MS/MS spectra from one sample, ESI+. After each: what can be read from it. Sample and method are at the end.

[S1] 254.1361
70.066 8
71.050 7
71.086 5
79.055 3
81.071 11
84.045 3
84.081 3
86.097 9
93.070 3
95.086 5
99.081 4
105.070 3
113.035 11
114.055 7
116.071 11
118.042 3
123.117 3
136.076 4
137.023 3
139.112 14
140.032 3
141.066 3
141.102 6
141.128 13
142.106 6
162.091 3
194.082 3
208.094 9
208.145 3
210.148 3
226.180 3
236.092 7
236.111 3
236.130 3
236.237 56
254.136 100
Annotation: Mass differences fit C2H6O to 208.094. By mass alone: 141.128 C9H17O+, 139.112 C9H15O+, 123.117 C9H15+, 116.071 C5H10NO2+, 114.055 C5H8NO2+, 99.081 C6H11O+, 95.086 C7H11+, 86.097 C5H12N+, 84.081 C5H10N+, 81.071 C6H9+, 71.086 C5H11+, 71.050 C4H7O+. Possible markers: 86.097 (leucine or isoleucine immonium). No formula scored well. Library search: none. It comes off at 509 s.

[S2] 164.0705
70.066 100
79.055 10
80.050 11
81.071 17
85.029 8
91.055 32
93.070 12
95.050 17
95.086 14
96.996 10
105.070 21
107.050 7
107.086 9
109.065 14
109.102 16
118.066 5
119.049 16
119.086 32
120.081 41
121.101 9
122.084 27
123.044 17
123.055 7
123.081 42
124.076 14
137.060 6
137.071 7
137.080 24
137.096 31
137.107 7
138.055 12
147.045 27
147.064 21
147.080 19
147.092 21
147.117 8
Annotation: Ion formula probably C9H10NO2+. It comes off at 509 s.

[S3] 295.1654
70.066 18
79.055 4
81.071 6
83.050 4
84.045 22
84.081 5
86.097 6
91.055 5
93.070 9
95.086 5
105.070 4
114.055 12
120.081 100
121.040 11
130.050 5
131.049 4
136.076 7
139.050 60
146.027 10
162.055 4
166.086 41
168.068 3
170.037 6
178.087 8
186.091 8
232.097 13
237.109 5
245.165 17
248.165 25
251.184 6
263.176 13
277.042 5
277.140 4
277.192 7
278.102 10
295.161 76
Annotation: Candidate ion formulas, none certain: C15H23N2O4+ 0.58. Top candidate: [M+H]+ of C15H22N2O4. Under C15H23N2O4+: assigned ions: 232.097 C13H14NO3+, 186.091 C12H12NO+, 178.087 C10H12NO2+, 166.086 C9H12NO2+, 139.050 C6H7N2O2+, 136.076 C8H10NO+, 131.049 C9H7O+, 130.050 C5H8NO3+, 121.040 C6H5N2O+, 120.081 C8H10N+, 114.055 C5H8NO2+, 105.070 C8H9+, 95.086 C7H11+, 93.070 C7H9+, 91.055 C7H7+, 86.097 C5H12N+, 84.081 C5H10N+, 84.045 C4H6NO+, 81.071 C6H9+, 79.055 C6H7+, 70.066 C4H8N+. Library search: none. It comes off at 511 s.

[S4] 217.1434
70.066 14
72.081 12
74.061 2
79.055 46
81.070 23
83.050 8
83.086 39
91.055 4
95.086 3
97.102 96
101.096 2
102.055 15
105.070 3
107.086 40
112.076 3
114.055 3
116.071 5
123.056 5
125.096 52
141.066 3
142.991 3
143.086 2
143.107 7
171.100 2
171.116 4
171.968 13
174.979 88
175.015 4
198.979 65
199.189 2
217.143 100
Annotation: By mass alone: 143.107 C8H15O2+, 125.096 C8H13O+, 97.102 C7H13+, 83.086 C6H11+, 83.050 C5H7O+, 81.070 C6H9+, 72.081 C4H10N+, 70.066 C4H8N+. No formula scored well. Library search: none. It comes off at 512 s.

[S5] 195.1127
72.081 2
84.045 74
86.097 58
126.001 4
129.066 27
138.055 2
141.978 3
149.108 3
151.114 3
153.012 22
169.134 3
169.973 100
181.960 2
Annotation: Ion formula probably C10H15N2O2+. Confidence 0.72. It comes off at 512 s.
Peaks: 84.045 = C4H6NO+ loss of C6H9NO | 86.097 = C5H12N+ loss of C5H3NO2 | 129.066 = C5H9N2O2+ loss of C5H6

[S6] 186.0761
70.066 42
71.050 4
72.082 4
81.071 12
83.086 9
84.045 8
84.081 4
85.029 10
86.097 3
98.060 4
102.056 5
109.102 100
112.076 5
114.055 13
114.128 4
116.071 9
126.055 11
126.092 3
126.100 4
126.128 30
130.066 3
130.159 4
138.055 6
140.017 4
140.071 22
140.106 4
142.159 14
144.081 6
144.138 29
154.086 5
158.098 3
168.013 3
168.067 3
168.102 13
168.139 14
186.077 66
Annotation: C8H12NO4+; most likely C8H11NO4 as [M+H]+. No structure assigned. It comes off at 514 s.

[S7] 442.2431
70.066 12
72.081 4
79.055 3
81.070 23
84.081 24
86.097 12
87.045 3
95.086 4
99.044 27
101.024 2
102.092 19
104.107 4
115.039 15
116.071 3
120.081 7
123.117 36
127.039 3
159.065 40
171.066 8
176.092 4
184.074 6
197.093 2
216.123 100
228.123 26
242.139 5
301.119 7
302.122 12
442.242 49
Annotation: Candidate ion formulas, none certain: C22H36NO8+ 0.84. Under C22H36NO8+: main product ions: 242.139 C12H20NO4+, 228.123 C11H18NO4+, 216.123 C10H18NO4+, 176.092 C7H14NO4+, 171.066 C8H11O4+, 159.065 C7H11O4+, 123.117 C9H15+, 115.039 C5H7O3+, 99.044 C5H7O2+, 95.086 C7H11+, 81.070 C6H9+. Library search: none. It comes off at 514 s.

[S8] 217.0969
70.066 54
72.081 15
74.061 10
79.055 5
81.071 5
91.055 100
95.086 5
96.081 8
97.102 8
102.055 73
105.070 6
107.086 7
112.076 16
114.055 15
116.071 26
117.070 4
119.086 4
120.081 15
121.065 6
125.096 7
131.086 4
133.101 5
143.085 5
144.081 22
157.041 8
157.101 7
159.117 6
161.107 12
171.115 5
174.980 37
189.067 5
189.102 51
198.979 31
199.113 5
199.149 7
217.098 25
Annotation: Tentatively Cyclo-(dehydroAla-Phe), C=C1NC(=O)C(Cc2ccccc2)NC1=O (C12H12N2O2, [M+H]+). Confidence 0.57. It comes off at 516 s.
Peaks: 70.066 = C4H8N+ loss of C8H5NO2 | 74.061 = C3H8NO+ loss of C9H5NO | 79.055 = C6H7+ loss of C6H6N2O2 | 81.071 = C6H9+ loss of C6H4N2O2 | 91.055 = C7H7+ loss of C5H6N2O2 | 96.081 = C6H10N+ loss of C6H3NO2 | 102.055 = C4H8NO2+ loss of C8H5N | 105.070 = C8H9+ loss of C4H4N2O2 | 107.086 = C8H11+ loss of C4H2N2O2 | 112.076 = C6H10NO+ loss of C6H3NO | 114.055 = C5H8NO2+ loss of C7H5N | 117.070 = C9H9+ loss of C3H4N2O2 | 119.086 = C9H11+ loss of C3H2N2O2 | 120.081 = C8H10N+ loss of C4H3NO2 | 121.065 = C8H9O+ loss of C4H4N2O | 131.086 = C10H11+ loss of C2H2N2O2 | 133.101 = C10H13+ loss of C2N2O2 | 143.085 = C11H11+ loss of CH2N2O2 | 144.081 = C10H10N+ loss of C2H3NO2 | 161.107 = C10H13N2+ loss of C2O2 | 189.067 = C10H9N2O2+ loss of C2H4 | 189.102 = C11H13N2O+ loss of CO | 217.098 = C12H13N2O2+ (precursor)
Structure candidates for C12H12N2O2 [M+H]+, most likely first: Cyclo-(dehydroAla-Phe), C=C1NC(=O)C(Cc2ccccc2)NC1=O (0.57) | none of these (0.43)

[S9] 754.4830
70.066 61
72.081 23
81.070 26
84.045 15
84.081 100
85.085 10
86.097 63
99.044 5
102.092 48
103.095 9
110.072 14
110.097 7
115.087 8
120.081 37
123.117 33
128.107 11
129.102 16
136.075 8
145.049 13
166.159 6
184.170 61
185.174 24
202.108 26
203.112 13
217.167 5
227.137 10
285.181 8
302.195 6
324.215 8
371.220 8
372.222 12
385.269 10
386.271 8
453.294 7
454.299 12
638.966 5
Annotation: By mass alone: 166.159 C11H20N+, 129.102 C6H13N2O+, 128.107 C7H14NO+, 123.117 C9H15+, 120.081 C8H10N+, 115.087 C5H11N2O+, 110.097 C7H12N+, 102.092 C5H12NO+, 86.097 C5H12N+, 84.081 C5H10N+, 84.045 C4H6NO+, 81.070 C6H9+, 72.081 C4H10N+, 70.066 C4H8N+. Possible markers: 120.081 (phenylalanine immonium), 86.097 (leucine or isoleucine immonium), 84.081 (lysine or pipecolate immonium). No formula scored well. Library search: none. It comes off at 518 s.

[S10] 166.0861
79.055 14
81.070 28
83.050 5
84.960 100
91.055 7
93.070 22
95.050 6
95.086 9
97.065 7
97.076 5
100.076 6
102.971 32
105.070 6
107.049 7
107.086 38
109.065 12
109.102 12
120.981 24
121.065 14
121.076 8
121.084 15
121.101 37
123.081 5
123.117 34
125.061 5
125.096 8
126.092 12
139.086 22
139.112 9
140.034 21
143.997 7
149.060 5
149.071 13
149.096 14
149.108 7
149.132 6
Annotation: C9H12NO2+; most likely C9H11NO2 as [M+H]+. No structure assigned. Much of the strong signal is not assigned to this ion. It comes off at 519 s.

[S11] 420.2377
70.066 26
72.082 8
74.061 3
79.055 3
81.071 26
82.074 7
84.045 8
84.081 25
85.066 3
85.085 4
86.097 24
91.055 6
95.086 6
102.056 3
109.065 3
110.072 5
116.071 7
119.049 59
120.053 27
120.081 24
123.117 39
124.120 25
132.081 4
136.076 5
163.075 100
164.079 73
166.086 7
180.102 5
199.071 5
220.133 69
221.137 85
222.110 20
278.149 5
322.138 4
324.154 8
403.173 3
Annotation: By mass alone: 123.117 C9H15+, 120.081 C8H10N+, 116.071 C5H10NO2+, 95.086 C7H11+, 91.055 C7H7+, 86.097 C5H12N+, 84.081 C5H10N+, 84.045 C4H6NO+, 81.071 C6H9+, 70.066 C4H8N+. Possible markers: 120.081 (phenylalanine immonium), 86.097 (leucine or isoleucine immonium), 84.081 (lysine or pipecolate immonium). No formula scored well. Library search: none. It comes off at 521 s.

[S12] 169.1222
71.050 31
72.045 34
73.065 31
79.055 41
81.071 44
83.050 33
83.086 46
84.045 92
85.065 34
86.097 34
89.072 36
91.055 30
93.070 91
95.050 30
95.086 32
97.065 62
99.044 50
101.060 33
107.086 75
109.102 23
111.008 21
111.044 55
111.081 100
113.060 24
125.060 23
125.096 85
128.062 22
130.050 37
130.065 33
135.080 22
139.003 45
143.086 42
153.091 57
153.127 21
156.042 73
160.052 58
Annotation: Mass differences fit C4H8 to 113.060, C2H4O2 to 109.102, C5H8 to 101.060. By mass alone: 153.127 C10H17O+, 125.096 C8H13O+, 125.060 C7H9O2+, 113.060 C6H9O2+, 111.081 C7H11O+, 111.044 C6H7O2+, 109.102 C8H13+, 107.086 C8H11+, 101.060 C5H9O2+, 99.044 C5H7O2+, 97.065 C6H9O+, 95.086 C7H11+, 95.050 C6H7O+, 93.070 C7H9+, 85.065 C5H9O+, 83.086 C6H11+, 83.050 C5H7O+, 81.071 C6H9+, 79.055 C6H7+, 73.065 C4H9O+. No formula scored well. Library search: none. It comes off at 522 s.

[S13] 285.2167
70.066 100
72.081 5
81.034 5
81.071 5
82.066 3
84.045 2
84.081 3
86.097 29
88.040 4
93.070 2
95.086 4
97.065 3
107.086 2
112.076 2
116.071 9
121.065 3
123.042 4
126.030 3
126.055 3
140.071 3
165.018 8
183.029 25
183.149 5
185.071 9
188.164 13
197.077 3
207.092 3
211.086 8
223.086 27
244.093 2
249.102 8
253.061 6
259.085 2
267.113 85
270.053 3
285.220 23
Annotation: By mass alone: 116.071 C5H10NO2+, 86.097 C5H12N+, 81.071 C6H9+, 81.034 C5H5O+, 72.081 C4H10N+, 70.066 C4H8N+. Possible markers: 86.097 (leucine or isoleucine immonium), 70.066 (proline immonium). No formula scored well. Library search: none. It comes off at 523 s.

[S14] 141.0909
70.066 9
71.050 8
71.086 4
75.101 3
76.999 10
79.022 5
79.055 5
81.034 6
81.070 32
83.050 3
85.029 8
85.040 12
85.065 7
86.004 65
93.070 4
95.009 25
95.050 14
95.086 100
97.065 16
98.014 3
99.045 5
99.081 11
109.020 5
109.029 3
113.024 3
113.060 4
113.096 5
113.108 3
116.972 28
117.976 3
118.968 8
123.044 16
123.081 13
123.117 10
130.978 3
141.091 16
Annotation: C8H13O2+; most likely C8H12O2 as [M+H]+. No structure assigned. Confidence 0.87. It comes off at 523 s.
Peaks: 71.050 = C4H7O+ loss of C4H6O | 71.086 = C5H11+ loss of C3H2O2 | 79.055 = C6H7+ loss of C2H6O2 | 81.034 = C5H5O+ loss of C3H8O | 81.070 = C6H9+ loss of C2H4O2 | 85.029 = C4H5O2+ loss of C4H8 | 85.065 = C5H9O+ loss of C3H4O | 95.050 = C6H7O+ loss of C2H6O | 95.086 = C7H11+ loss of CH2O2 | 97.065 = C6H9O+ loss of C2H4O | 99.045 = C5H7O2+ loss of C3H6 | 99.081 = C6H11O+ loss of C2H2O | 113.060 = C6H9O2+ loss of C2H4 | 113.096 = C7H13O+ loss of CO | 123.081 = C8H11O+ loss of H2O | 141.091 = C8H13O2+ (precursor)

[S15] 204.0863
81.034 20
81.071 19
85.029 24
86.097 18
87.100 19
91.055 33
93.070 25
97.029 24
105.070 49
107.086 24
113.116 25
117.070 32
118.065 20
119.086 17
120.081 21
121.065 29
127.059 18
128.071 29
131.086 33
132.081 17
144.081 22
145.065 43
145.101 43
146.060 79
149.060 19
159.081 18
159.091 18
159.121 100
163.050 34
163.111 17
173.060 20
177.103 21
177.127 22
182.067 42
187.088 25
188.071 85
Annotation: Ion formula probably C8H14NO5+. The call may need more than this one scan. Much of the strong signal is not assigned to this ion. It comes off at 525 s.

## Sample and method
Run details: run type: blank
Dataset: Streptomyces clavuligerus Lab
